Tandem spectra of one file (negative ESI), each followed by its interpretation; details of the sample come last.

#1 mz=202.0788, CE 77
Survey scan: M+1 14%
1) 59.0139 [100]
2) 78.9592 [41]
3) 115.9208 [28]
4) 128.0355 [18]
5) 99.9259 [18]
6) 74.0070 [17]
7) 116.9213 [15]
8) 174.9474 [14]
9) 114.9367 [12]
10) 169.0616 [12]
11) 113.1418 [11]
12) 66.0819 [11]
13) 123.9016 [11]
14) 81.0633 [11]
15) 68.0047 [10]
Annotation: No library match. Formula: undetermined. tR 7.2 min.

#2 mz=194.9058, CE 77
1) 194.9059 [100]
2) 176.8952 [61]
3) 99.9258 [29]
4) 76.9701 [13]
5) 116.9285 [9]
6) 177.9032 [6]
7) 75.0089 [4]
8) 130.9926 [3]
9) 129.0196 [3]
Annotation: Reads as inorganic or metal-containing ion. Estimated probability 0.80. tR 7.3 min.

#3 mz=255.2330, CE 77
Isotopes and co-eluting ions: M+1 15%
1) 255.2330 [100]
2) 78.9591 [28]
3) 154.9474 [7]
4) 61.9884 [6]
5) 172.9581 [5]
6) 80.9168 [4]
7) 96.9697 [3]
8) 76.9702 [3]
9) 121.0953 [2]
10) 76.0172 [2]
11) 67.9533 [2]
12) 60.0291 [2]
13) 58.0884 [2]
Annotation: The ion is C16H31O2-. tR 7.3 min.

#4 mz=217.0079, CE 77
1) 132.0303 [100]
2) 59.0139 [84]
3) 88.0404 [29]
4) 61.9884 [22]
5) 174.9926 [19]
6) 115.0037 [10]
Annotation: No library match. Formula: undetermined. The spectrum may be mixed. tR 7.3 min.

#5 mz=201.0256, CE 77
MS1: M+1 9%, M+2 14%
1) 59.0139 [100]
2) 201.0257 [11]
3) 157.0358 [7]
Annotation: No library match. Formula candidates: C5H13O4S2- (51% of fragment height). tR 7.2 min.

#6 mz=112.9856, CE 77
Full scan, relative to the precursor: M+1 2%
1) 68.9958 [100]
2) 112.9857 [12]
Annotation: [M-H]- of C2HF3O2, probably Trifluoroacetic acid, O=C(O)C(F)(F)F. Likely class: Carboxylic acids and derivatives. Estimated probability 0.82. tR 7.2 min.
Assigned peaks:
- 112.9857 C2F3O2- (precursor)
- 68.9958 CF3- (loss of CO2)
Candidates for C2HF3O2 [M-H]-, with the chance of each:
- Trifluoroacetic acid, O=C(O)C(F)(F)F: 0.82
- something else: 0.18

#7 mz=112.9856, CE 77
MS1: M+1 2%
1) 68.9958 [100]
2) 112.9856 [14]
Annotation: [M-H]- of C2HF3O2, probably Trifluoroacetic acid, O=C(O)C(F)(F)F. Likely class: Carboxylic acids and derivatives. Estimated probability 0.82. tR 7.3 min.
Assigned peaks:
- 112.9856 C2F3O2- (precursor)
- 68.9958 CF3- (loss of CO2)
Candidates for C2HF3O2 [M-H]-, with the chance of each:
- Trifluoroacetic acid, O=C(O)C(F)(F)F: 0.82
- something else: 0.18

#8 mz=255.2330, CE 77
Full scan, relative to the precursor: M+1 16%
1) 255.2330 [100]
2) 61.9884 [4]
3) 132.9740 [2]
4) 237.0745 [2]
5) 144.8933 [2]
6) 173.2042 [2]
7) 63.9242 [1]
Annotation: Tentative composition C16H31O2-. tR 7.2 min.

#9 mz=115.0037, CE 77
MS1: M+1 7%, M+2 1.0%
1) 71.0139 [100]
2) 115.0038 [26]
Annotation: [M-H]- of C4H4O4, probably Fumaric acid, O=C(O)C=CC(=O)O. Estimated probability 0.81. tR 7.3 min.
Assigned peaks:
- 115.0038 C4H3O4- (precursor)
- 71.0139 C3H3O2- (loss of CO2)
Candidates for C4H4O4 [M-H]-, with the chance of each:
- Fumaric acid, O=C(O)C=CC(=O)O: 0.81
- something else: 0.19

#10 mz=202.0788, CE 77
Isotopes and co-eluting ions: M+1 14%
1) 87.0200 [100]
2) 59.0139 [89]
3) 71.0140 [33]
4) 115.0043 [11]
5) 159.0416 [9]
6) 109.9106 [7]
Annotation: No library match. Formula: undetermined. tR 7.3 min.

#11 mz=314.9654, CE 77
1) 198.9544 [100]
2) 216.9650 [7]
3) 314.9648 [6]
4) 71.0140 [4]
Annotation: Reads as inorganic or metal-containing ion. Estimated probability 0.80. tR 7.3 min.

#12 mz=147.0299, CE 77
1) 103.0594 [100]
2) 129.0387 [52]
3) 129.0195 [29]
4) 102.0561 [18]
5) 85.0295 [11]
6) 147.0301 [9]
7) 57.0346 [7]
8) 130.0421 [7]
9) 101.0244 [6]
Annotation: The ion is C5H7O5-. Some main peaks are unassigned, so the spectrum may be mixed. The spectrum may be mixed. tR 7.1 min.

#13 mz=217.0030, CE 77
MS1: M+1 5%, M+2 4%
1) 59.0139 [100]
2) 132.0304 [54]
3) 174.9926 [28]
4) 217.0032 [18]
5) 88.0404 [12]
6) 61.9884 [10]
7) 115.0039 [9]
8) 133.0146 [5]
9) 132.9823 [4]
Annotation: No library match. Formula: undetermined. Losses from the precursor: C2H2O to 174.9926. Low-mass fragments fit 115.0039 C4H3O4-, 59.0139 C2H3O2-. tR 7.2 min.

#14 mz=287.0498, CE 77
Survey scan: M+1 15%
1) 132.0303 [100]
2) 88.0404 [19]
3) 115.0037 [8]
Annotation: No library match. Formula: undetermined. Low-mass fragments fit 115.0037 C4H3O4-, 88.0404 C3H6NO2-. tR 7.3 min.

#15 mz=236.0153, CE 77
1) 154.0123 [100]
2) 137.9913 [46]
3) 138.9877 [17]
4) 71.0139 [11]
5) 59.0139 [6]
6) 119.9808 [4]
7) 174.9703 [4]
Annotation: Probably not a sample metabolite as such: salt cluster ion, C6H6NO4F3Na-. Estimated probability 0.97. The spectrum may be mixed. tR 7.2 min.

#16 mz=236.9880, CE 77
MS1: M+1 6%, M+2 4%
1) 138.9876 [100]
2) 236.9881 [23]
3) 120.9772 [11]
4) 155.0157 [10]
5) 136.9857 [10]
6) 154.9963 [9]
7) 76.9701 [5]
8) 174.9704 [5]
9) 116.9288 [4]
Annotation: Reads as inorganic or metal-containing ion. Estimated probability 0.80. tR 7.3 min.

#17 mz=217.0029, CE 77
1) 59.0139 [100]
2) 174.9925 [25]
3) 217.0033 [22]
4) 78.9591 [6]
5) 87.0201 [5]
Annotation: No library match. Formula: undetermined. Low-mass fragments fit 59.0139 C2H3O2-. The spectrum may be mixed. tR 7.1 min.

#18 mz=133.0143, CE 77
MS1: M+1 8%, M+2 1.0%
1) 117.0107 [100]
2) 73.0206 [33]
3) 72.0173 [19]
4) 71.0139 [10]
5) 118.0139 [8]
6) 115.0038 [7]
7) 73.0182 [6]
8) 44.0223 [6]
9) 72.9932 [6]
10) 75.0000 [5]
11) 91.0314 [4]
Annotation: The ion is C4H5O5-. Some main peaks are unassigned, so the spectrum may be mixed. tR 7.2 min.

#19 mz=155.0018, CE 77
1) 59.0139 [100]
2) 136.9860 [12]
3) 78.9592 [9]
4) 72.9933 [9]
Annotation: Reads as inorganic or metal-containing ion. This scan alone may not settle the call. Estimated probability 0.78. tR 7.3 min.

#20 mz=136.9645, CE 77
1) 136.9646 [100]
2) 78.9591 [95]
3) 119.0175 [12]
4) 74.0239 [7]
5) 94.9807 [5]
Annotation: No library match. Formula candidates: C3H2ClO4- (35% of fragment height). tR 7.3 min.

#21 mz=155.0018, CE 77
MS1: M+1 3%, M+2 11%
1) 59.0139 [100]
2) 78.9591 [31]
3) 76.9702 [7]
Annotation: Reads as inorganic or metal-containing ion. Estimated probability 0.80. tR 7.2 min.

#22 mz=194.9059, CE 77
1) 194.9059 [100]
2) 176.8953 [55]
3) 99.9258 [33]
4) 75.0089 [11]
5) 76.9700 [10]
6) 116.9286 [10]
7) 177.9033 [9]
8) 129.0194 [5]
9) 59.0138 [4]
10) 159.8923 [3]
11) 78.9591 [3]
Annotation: Reads as inorganic or metal-containing ion. Estimated probability 0.80. tR 7.2 min.

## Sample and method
Source: Mus musculus
Mass spectrometer: Thermo orbitrap exploris 240
Genotype: MBC knockout
Material: differentiated brown adipocytes
Treatment: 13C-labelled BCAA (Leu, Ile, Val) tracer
Time: 6 h
Run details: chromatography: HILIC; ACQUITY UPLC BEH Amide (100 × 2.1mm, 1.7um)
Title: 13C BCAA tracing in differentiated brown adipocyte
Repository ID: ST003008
